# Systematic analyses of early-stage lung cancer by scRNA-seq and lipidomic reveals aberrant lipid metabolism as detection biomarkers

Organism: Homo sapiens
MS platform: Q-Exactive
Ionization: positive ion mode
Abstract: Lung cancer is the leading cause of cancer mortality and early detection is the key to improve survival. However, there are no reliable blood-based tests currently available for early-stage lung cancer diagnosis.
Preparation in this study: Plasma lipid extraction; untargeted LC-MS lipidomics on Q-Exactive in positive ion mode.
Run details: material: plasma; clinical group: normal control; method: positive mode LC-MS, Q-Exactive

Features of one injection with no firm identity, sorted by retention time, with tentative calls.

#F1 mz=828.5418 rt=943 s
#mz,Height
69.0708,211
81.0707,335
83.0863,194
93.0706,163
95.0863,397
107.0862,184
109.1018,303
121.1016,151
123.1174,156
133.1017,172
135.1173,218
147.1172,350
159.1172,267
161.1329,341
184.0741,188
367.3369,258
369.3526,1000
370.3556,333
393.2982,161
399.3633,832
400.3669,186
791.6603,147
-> Best ion formula, uncertain: C42H80NNaO11P+. Another ion of the same compound would help confirm this. (p = 0.56)

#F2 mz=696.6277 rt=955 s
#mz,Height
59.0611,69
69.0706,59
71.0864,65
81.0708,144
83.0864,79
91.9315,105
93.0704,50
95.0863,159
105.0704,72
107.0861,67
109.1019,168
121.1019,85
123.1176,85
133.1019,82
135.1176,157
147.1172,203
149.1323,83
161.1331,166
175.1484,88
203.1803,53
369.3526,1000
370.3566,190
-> C46H82NO3+; most likely C46H78O3 as [M+NH4]+. No structure assigned. (p = 0.73)

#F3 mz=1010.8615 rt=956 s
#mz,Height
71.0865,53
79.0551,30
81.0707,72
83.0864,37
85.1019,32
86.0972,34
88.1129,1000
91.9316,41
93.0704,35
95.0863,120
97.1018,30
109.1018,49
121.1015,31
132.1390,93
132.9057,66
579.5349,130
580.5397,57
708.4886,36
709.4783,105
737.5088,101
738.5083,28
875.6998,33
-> Small ions: 132.1390 C7H18NO+, 95.0863 C7H11+, 88.1129 C5H14N+, 81.0707 C6H9+, 71.0865 C5H11+.
